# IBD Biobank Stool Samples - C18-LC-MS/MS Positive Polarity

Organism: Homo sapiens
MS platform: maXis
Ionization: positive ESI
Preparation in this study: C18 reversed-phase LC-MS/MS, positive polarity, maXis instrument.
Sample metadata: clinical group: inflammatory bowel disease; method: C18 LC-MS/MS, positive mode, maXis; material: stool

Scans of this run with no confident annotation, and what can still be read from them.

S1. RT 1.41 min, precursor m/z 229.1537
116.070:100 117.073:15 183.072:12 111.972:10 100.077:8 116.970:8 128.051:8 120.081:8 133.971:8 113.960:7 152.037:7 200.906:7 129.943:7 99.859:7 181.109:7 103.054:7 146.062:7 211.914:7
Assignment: Best ion formula, uncertain: C11H21N2O3+.
Peaks:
  103.054 C8H7+ loss of C3H14N2O3
  116.070 C5H10NO2+ loss of C6H11NO

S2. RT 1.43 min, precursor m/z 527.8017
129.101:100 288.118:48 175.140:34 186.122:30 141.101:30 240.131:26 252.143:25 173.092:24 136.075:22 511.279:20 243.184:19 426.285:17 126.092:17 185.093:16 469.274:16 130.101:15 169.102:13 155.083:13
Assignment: By mass alone: 169.102 C13H13+, 126.092 C7H12NO+.

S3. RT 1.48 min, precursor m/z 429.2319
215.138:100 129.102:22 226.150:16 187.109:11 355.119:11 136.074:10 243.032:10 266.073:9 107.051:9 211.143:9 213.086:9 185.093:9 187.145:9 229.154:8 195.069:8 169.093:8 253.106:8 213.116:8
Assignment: Best ion formula, uncertain: C19H33N4O7+. A better scan would help confirm this.
Peaks:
  136.074 C8H10NO+
  187.109 C11H13N3+•
  211.143 C11H19N2O2+
  213.086 C9H13N2O4+
  215.138 C10H19N2O3+
  229.154 C11H21N2O3+
  253.106 C13H17O5+ loss of C6H16N4O2

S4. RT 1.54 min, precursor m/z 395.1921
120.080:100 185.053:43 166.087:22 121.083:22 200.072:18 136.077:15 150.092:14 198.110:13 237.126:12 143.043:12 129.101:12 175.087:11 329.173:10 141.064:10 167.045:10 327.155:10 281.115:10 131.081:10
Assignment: Unassigned.

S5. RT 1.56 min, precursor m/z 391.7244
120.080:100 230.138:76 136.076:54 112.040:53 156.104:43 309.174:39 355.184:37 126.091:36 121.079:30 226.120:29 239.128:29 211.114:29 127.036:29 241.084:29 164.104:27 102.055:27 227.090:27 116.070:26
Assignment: By mass alone: 136.076 C8H10NO+, 116.070 C5H10NO2+, 112.040 C5H6NO2+, 102.055 C4H8NO2+. Often a marker: 136.076 (tyrosine immonium); isomers are possible.

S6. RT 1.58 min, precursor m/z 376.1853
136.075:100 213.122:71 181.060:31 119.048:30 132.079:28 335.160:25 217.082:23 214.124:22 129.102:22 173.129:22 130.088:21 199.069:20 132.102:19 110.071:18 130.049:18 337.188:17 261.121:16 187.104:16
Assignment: Best ion formula, uncertain: C19H26N3O5+.
Peaks:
  110.071 C5H8N3+
  119.048 C8H7O+
  130.049 C5H8NO3+
  132.102 C6H14NO2+
  136.075 C8H10NO+
  181.060 C8H9N2O3+ loss of C11H17NO2
  213.122 C10H17N2O3+ loss of C9H9NO2
  217.082 C8H13N2O5+ loss of C11H13N
  261.121 C14H17N2O3+ loss of C5H9NO2
  335.160 C17H23N2O5+ loss of C2H3N
Ranked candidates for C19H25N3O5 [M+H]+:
  Tyr-Pro-Pro, NC(Cc1ccc(O)cc1)C(=O)N1CCCC1C(=O)N1CCCC1C(=O)O, p=36%
  other, p=64%

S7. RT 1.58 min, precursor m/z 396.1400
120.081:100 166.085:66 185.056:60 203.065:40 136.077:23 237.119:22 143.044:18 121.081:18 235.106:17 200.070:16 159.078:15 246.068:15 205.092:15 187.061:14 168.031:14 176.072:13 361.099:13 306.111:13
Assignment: Ion C17H22N3O8+, likely [M+H]+ of C17H21N3O8; structure open.
Peaks:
  143.044 C5H7N2O3+
  159.078 C9H9N3+•
  166.085 C9H12NO2+
  185.056 C7H9N2O4+
  200.070 C12H10NO2+ loss of C5H12N2O6
  203.065 C7H11N2O5+ loss of C10H11NO3
  235.106 C12H15N2O3+ loss of C5H7NO5
  306.111 C16H18O6+•
  361.099 C17H17N2O7+ loss of H2O + NH3
Ranked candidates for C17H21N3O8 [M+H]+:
  Asp-Asp-Phe, NC(CC(=O)O)C(=O)NC(CC(=O)O)C(=O)NC(Cc1ccccc1)C(=O)O, p=22%
  NC(C(=O)O)C(=O)NC(CCC(=O)O)C(=O)NC(Cc1ccccc1)C(=O)O (in silico), p=4%
  Phe-Asp-Asp, NC(Cc1ccccc1)C(=O)NC(CC(=O)O)C(=O)NC(CC(=O)O)C(=O)O, p=3%
  other, p=71%

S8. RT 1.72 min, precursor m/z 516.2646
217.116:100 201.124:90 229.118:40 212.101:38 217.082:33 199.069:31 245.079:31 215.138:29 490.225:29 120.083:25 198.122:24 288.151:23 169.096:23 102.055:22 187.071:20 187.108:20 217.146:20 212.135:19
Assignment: By mass alone: 102.055 C4H8NO2+.

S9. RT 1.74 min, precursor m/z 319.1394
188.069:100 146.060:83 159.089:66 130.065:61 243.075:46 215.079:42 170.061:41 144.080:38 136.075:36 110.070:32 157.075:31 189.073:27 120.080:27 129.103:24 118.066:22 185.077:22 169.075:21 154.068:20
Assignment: Best ion formula, uncertain: C15H19N4O4+.
Peaks:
  110.070 C5H8N3+
  118.066 C8H8N+
  130.065 C9H8N+ loss of C6H11N3O4
  136.075 C8H10NO+ loss of C7H9N3O3
  144.080 C10H10N+ loss of C5H9N3O4
  146.060 C9H8NO+ loss of C6H11N3O3
  157.075 C10H9N2+ loss of C5H10N2O4
  169.075 C11H9N2+ loss of C4H10N2O4
  188.069 C11H10NO2+ loss of C4H9N3O2
  215.079 C12H11N2O2+ loss of C3H8N2O2
  243.075 C13H11N2O3+ loss of C2H8N2O
Ranked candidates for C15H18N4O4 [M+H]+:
  Asn-Trp, NC(=O)CC(N)C(=O)NC(Cc1c[nH]c2ccccc12)C(=O)O, p=14%
  NCC(=O)NCC(=O)NC(Cc1c[nH]c2ccccc12)C(=O)O, p=9%
  NCC(=O)NC(Cc1c[nH]c2ccccc12)C(=O)NCC(=O)O, p=7%
  CC(NC(N)=O)C(=O)NC(Cc1c[nH]c2ccccc12)C(=O)O (in silico), p=3%
  O=NCNCCC(=O)NC(Cc1c[nH]c2ccccc12)C(=O)O (in silico), p=3%
  other, p=64%

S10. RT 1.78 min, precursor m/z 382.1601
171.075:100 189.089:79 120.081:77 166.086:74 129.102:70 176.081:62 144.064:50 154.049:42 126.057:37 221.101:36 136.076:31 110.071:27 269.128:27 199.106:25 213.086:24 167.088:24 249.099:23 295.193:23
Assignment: Ion C17H24N3O7+, likely [M+H]+ of C17H23N3O7; structure open.
Peaks:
  110.071 C5H8N3+
  136.076 C8H10NO+
  144.064 C6H10NO3+
  154.049 C7H8NO3+
  166.086 C9H12NO2+
  171.075 C7H11N2O3+
  176.081 C9H10N3O+
  189.089 C12H13O2+ loss of C5H11N3O5
  199.106 C9H15N2O3+ loss of C8H9NO4
  213.086 C9H13N2O4+ loss of C8H11NO3
  221.101 C9H17O6+ loss of C8H7N3O
  249.099 C13H15NO4+•
  269.128 C16H17N2O2+ loss of CH7NO5
Ranked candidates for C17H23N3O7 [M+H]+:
  Glu-Ser-Phe, NC(CCC(=O)O)C(=O)NC(CO)C(=O)NC(Cc1ccccc1)C(=O)O, p=14%
  Ser-Glu-Phe, NC(CO)C(=O)NC(CCC(=O)O)C(=O)NC(Cc1ccccc1)C(=O)O, p=10%
  other, p=76%

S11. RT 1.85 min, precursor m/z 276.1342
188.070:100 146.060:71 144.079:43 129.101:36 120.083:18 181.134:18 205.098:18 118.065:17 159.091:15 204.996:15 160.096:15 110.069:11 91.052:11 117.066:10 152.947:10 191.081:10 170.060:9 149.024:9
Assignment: Best ion formula, uncertain: C14H18N3O3+.
Peaks:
  117.066 C4H9N2O2+ loss of C10H9NO
  118.065 C8H8N+ loss of C6H10N2O3
  144.079 C10H10N+ loss of C4H8N2O3
  146.060 C9H8NO+ loss of C5H10N2O2
  149.024 C8H5O3+ loss of C6H13N3
  159.091 C10H11N2+ loss of C4H7NO3
  160.096 C7H14NO3+ loss of C7H4N2
  170.060 C11H8NO+ loss of C3H10N2O2
  188.070 C11H10NO2+ loss of C3H8N2O
  191.081 C10H11N2O2+ loss of C4H7NO
  205.098 C11H13N2O2+ loss of C3H5NO
Ranked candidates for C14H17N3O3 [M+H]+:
  Alanyl-tryptophan, CC(N)C(=O)NC(Cc1c[nH]c2ccccc12)C(=O)O, p=30%
  other, p=70%

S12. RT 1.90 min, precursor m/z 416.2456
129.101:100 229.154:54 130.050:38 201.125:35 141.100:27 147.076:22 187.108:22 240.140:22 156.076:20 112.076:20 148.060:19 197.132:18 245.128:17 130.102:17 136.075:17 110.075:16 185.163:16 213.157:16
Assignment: By mass alone: 130.050 C5H8NO3+, 112.076 C6H10NO+.

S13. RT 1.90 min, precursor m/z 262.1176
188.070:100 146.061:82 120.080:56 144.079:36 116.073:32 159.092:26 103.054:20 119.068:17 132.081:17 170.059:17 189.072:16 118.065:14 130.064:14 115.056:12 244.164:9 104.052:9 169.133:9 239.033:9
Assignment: Tentatively Glycyl-tryptophan, NCC(=O)NC(Cc1c[nH]c2ccccc12)C(=O)O or a related isomer (C13H15N3O3, [M+H]+). Class: Carboxylic acids and derivatives.
Peaks:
  103.054 C8H7+ loss of C5H9N3O3
  118.065 C8H8N+ loss of C5H8N2O3
  130.064 C9H8N+ loss of C4H8N2O3
  132.081 C9H10N+ loss of C4H6N2O3
  146.061 C9H8NO+ loss of C4H8N2O2
  159.092 C10H11N2+ loss of C3H5NO3
  170.059 C11H8NO+ loss of C2H8N2O2
  188.070 C11H10NO2+ loss of C2H6N2O
Ranked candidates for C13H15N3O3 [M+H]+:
  Glycyl-tryptophan, NCC(=O)NC(Cc1c[nH]c2ccccc12)C(=O)O, p=67%
  other, p=33%

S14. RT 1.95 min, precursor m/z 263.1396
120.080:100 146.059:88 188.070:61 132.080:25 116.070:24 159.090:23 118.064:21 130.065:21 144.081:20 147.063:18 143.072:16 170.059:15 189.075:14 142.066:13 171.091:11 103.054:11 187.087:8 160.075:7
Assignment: Tentatively Prolylyphenylalanine, O=C(O)C(Cc1ccccc1)NC(=O)C1CCCN1 or a related isomer (C14H18N2O3, [M+H]+). The call may need more than this one scan.
Peaks:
  103.054 C8H7+ loss of C6H12N2O3
  116.070 C5H10NO2+ loss of C9H9NO
  118.064 C8H8N+ loss of C6H11NO3
  130.065 C9H8N+ loss of C5H11NO3
  132.080 C9H10N+ loss of C5H9NO3
  143.072 C10H9N+•
  144.081 C10H10N+ loss of C4H9NO3
  146.059 C9H8NO+ loss of C5H11NO2
  160.075 C10H10NO+ loss of C4H9NO2
  170.059 C11H8NO+ loss of C3H11NO2
  171.091 C11H11N2+ loss of C3H8O3
  187.087 C11H11N2O+ loss of C3H8O2
  188.070 C11H10NO2+ loss of C3H9NO
Ranked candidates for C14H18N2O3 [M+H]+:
  Prolylyphenylalanine, O=C(O)C(Cc1ccccc1)NC(=O)C1CCCN1, p=48%
  other, p=52%

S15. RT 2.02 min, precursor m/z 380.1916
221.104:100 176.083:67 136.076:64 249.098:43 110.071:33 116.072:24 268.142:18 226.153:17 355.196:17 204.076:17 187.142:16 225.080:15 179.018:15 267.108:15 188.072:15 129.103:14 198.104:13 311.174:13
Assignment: Ion C17H26N5O5+, likely [M+H]+ of C17H25N5O5; structure open.
Peaks:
  110.071 C5H8N3+
  136.076 C8H10NO+
  176.083 C11H12O2+•
  198.104 C14H14O+•
  204.076 C10H10N3O2+ loss of C7H16N2O3
  221.104 C10H13N4O2+ loss of C7H13NO3
  226.153 C11H20N3O2+ loss of C6H6N2O3
  249.098 C11H13N4O3+ loss of C6H13NO2
  267.108 C11H15N4O4+ loss of C6H11NO
  268.142 C16H18N3O+ loss of CH8N2O4
Ranked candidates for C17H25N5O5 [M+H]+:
  COC(=O)C(NC(=O)C(Cc1cnc[nH]1)NC(=O)C1CCC(=O)N1)C(C)C (in silico), p=10%
  CC(C)CC(NC(=O)C(Cc1cnc[nH]1)NC(=O)C1CCC(=O)N1)C(=O)O (in silico), p=6%
  CCC(C)C(NC(=O)C(Cc1cnc[nH]1)NC(=O)C1CCC(=O)N1)C(=O)O (in silico), p=4%
  other, p=80%

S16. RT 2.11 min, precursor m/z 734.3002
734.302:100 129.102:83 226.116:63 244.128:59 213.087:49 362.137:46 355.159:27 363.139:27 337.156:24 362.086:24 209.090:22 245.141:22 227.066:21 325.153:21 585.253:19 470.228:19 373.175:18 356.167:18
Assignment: Best ion formula, uncertain: C29H48N7O13S+.

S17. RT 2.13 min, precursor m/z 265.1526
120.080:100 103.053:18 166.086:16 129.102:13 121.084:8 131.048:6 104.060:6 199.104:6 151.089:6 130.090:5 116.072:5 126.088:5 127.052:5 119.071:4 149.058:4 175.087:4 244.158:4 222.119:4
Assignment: Ion C14H21N2O3+, likely [M+H]+ of C14H20N2O3; structure open. Class: Carboxylic acids and derivatives. A better scan would help confirm this.
Peaks:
  103.053 C8H7+ loss of C6H14N2O3
  119.071 C5H11O3+ loss of C9H10N2
  131.048 C9H7O+ loss of C5H14N2O2
  166.086 C9H12NO2+ loss of C5H9NO
  175.087 C10H11N2O+ loss of C4H10O2
Ranked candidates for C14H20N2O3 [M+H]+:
  2-(butylcarbamoylamino)-3-phenylpropanoic acid, CCCCNC(=O)NC(Cc1ccccc1)C(=O)O, p=10%
  Phenamide, CC(C)(N)CC(=O)NC(Cc1ccccc1)C(=O)O, p=3%
  other, p=87%

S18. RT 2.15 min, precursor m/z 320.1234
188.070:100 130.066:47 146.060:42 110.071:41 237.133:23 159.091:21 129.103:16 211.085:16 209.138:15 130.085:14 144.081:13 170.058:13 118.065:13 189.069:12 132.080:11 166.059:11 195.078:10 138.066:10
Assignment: Ion C15H18N3O5+, likely [M+H]+ of C15H17N3O5; structure open. Class: Carboxylic acids and derivatives.
Peaks:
  110.071 C5H8N3+
  118.065 C8H8N+
  130.066 C9H8N+ loss of C6H10N2O5
  130.085 C6H12NO2+ loss of C9H6N2O3
  132.080 C9H10N+ loss of C6H8N2O5
  138.066 C6H8N3O+ loss of C9H10O4
  144.081 C10H10N+ loss of C5H8N2O5
  146.060 C9H8NO+ loss of C6H10N2O4
  159.091 C10H11N2+ loss of C5H7NO5
  166.059 C7H8N3O2+ loss of C8H10O3
  170.058 C8H10O4+•
  188.070 C11H10NO2+ loss of C4H8N2O3
  195.078 C12H9N3+•
  211.085 C13H11N2O+ loss of C2H7NO4
Ranked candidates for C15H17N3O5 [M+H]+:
  aspartyltryptophan, NC(CC(=O)O)C(=O)NC(Cc1c[nH]c2ccccc12)C(=O)O, p=19%
  O=C(CCC(=O)NC(Cc1c[nH]c2ccccc12)C(=O)O)NO, p=14%
  Tryptophyl-Aspartate, NC(Cc1c[nH]c2ccccc12)C(=O)NC(CC(=O)O)C(=O)O, p=10%
  COC(=O)NCC(=O)NC(Cc1c[nH]c2ccccc12)C(=O)O, p=6%
  NC(CC(=O)NC(Cc1c[nH]c2ccccc12)C(=O)O)C(=O)O, p=6%
  other, p=45%

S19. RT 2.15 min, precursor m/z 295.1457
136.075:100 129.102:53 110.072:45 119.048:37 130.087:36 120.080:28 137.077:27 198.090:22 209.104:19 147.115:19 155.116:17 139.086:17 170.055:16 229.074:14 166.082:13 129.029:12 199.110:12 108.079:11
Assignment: By mass alone: 130.087 C6H12NO2+.

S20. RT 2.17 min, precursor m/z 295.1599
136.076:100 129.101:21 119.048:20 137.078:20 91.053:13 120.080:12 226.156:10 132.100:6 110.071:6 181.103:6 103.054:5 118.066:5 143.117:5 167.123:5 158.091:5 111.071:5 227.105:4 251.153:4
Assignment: By mass alone: 136.076 C8H10NO+, 118.066 C8H8N+, 91.053 C7H7+. Often a marker: 136.076 (tyrosine immonium); isomers are possible.

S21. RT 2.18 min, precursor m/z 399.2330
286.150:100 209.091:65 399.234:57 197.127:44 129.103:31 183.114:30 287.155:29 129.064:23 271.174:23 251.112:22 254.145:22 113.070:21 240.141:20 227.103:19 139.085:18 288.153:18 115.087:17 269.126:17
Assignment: Best ion formula, uncertain: C17H31N6O5+. A better scan would help confirm this.
Peaks:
  113.070 C5H9N2O+
  115.087 C5H11N2O+
  129.064 C5H9N2O2+
  139.085 C7H11N2O+
  197.127 C10H17N2O2+
  209.091 C10H13N2O3+ loss of C7H18N4O2
  227.103 C10H15N2O4+ loss of C7H16N4O
  251.112 C11H15N4O3+ loss of C6H16N2O2
  254.145 C7H20N5O5+ loss of C10H11N
  271.174 C12H23N4O3+ loss of C5H8N2O2
  286.150 C11H20N5O4+ loss of C6H11NO
  399.234 C17H31N6O5+ (precursor)

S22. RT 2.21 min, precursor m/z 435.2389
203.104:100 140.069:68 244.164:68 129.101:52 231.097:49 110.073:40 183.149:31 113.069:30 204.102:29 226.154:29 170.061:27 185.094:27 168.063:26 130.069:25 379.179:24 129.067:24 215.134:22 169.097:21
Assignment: No confident match or formula.

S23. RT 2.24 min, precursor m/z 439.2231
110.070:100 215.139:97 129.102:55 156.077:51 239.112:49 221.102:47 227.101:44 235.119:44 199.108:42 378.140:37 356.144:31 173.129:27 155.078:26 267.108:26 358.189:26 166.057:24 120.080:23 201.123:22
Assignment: Unknown.

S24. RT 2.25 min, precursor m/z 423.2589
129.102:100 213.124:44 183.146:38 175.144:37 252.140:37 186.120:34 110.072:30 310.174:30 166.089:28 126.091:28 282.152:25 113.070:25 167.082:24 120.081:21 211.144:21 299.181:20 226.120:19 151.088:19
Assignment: By mass alone: 113.070 C5H9N2O+.

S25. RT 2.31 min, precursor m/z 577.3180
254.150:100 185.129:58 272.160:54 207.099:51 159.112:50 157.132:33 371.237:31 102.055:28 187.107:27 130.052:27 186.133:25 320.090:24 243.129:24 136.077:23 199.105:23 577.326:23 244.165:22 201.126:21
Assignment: By mass alone: 102.055 C4H8NO2+.
